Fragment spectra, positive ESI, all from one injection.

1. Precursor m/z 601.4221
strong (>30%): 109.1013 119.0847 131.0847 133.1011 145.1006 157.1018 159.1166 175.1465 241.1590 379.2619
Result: The ion is C40H57O4+. Class: Prenol lipids. (p = 1.00). It comes off at 12.8 min.
Annotated peaks: 109.1013 C8H13+; 119.0847 C9H11+; 131.0847 C10H11+; 145.1006 C11H13+; 175.1465 C13H19+; 379.2619 C26H35O2+

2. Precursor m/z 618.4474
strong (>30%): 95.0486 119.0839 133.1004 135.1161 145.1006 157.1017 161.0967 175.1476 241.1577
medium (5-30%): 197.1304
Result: Tentative composition C40H60NO4+. Another ion of the same compound would help confirm this. (p = 0.58). It comes off at 12.8 min.
Annotated peaks: 95.0486 C6H7O+; 119.0839 C9H11+; 145.1006 C11H13+; 175.1476 C13H19+; 197.1304 C15H17+; 241.1577 C17H21O+

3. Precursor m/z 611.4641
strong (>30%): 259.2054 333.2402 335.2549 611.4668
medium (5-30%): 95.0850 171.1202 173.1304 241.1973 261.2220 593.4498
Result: Precursor loses H2O to 593.4498. Fragments with one fitting formula: 173.1304 C13H17+, 95.0850 C7H11+. It comes off at 12.6 min.

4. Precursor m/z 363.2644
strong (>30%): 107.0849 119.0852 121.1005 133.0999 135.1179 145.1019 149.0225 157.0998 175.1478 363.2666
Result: Fragments with one fitting formula: 157.0998 C12H13+, 119.0852 C9H11+, 107.0849 C8H11+. It comes off at 12.8 min.

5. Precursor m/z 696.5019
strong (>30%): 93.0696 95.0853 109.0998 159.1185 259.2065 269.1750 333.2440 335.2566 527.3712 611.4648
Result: Fragments with one fitting formula: 109.0998 C8H13+, 95.0853 C7H11+, 93.0696 C7H9+. It comes off at 12.4 min.

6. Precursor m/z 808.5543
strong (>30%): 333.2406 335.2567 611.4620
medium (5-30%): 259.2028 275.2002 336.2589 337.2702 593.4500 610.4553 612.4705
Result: Not annotated. It comes off at 12.7 min.

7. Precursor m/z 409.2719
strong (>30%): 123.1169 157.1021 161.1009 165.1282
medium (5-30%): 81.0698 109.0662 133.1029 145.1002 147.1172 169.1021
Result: Fragments with one fitting formula: 145.1002 C11H13+, 81.0698 C6H9+. It comes off at 12.5 min.

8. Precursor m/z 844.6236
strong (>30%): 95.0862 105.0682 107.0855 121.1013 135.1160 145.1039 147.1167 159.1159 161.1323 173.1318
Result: Fragments with one fitting formula: 173.1318 C13H17+, 159.1159 C12H15+, 107.0855 C8H11+, 105.0682 C8H9+. It comes off at 12.7 min.

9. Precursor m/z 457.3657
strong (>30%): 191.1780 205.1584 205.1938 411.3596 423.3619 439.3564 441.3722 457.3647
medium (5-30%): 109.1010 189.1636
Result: The ion is C30H49O3+. Class: Prenol lipids. (p = 1.00). It comes off at 12.8 min.
Possible structures for C30H48O3 [M+H]+ (probability): Katonic acid, CC1(C(=O)O)CCC2(C)CCC3(C)C(=CCC4C5(C)CCC(O)C(C)(C)C5CCC43C)C2C1 6%; Dulcioic acid, CC1C(C(=O)O)CCC2(C)CCC3(C)C(=CCC4C5(C)CCC(O)C(C)(C)C5CCC43C)C12 4%; Oleanolic acid, CC1(C)CCC2(C(=O)O)CCC3(C)C(=CCC4C5(C)CCC(O)C(C)(C)C5CCC43C)C2C1 4%; none of these 86%
Annotated peaks: 109.1010 C8H13+; 191.1780 C14H23+; 205.1938 C15H25+; 411.3596 C29H47O+ (loss of CH2O2); 457.3647 C30H49O3+ precursor

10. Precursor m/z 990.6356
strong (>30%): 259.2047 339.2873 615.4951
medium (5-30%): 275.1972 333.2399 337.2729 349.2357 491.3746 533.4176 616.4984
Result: Unassigned. It comes off at 12.7 min.

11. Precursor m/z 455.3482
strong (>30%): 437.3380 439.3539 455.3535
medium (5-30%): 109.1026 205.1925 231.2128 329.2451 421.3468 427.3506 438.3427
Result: Precursor loses CO to 427.3506. It comes off at 12.4 min.

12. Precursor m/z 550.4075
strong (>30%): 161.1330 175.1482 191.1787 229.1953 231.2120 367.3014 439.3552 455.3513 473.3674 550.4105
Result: No confident match or formula. It comes off at 12.5 min.

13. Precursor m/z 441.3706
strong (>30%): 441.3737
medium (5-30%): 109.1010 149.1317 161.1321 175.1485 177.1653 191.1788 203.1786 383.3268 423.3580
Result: Precursor loses H2O to 423.3580. Fragments with one fitting formula: 109.1010 C8H13+. It comes off at 12.5 min.

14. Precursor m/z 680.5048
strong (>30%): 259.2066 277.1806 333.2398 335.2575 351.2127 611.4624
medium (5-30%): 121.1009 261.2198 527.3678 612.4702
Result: No annotation. It comes off at 12.5 min.

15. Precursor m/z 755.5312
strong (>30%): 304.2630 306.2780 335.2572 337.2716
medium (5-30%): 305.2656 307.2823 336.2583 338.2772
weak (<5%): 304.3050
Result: Tentatively CCCCCC=CCC=CCC=CCCCCC(=O)OCC(O)COP(=O)(O)OCCNC(=O)CCCCCCCC=CCC=CCCCCC or a related isomer (C41H72NO8P, [M+NH4]+). (p = 0.51). It comes off at 12.8 min.
Possible structures for C41H72NO8P [M+NH4]+ (probability): CCCCCC=CCC=CCC=CCCCCC(=O)NCCOP(=O)(O)OCC(O)COC(=O)CCCCCCCC=CC=CCCCCCC 17%; CCC=CCC=CCC=CCCCCCCCC(=O)NCCOP(=O)(O)OCC(O)COC(=O)CCCCCCCC=CC=CCCCCCC 14%; CCCCCC=CCC=CCC=CCCCCC(=O)NCCOP(=O)(O)OCC(O)COC(=O)CCCCCCCC=CCC=CCCCCC 11%; LNAPE 36:5|LNAPE 18:2/N-18:3, CCC=CCC=CCC=CCCCCCCCC(=O)NCCOP(=O)(O)OCC(O)COC(=O)CCCCCCCC=CCC=CCCCCC 8%; CCCCCC=CCC=CCC=CCCCCC(=O)OCC(O)COP(=O)(O)OCCNC(=O)CCCCCCCC=CCC=CCCCCC 6%; none of these 44%
Annotated peaks: 306.2780 C20H36NO+; 337.2716 C21H37O3+

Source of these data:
Source: Euphorbia lagascae
MS platform: maXis
Preparation in this study: Frozen whole plants ground, extracted with ethyl acetate then acetonitrile under sonication, redissolved at 10 mg/ml in methanol/acetonitrile 3:7 with ammonium formate; qTOF maXis II, ESI positive, reverse phase C18.
Extract: ethyl acetate then acetonitrile
Method: LC-MS/MS reverse phase C18, ESI positive, qTOF maXis II
Setting: botanical garden greenhouse
Material: whole plant, pooled specimens
Title: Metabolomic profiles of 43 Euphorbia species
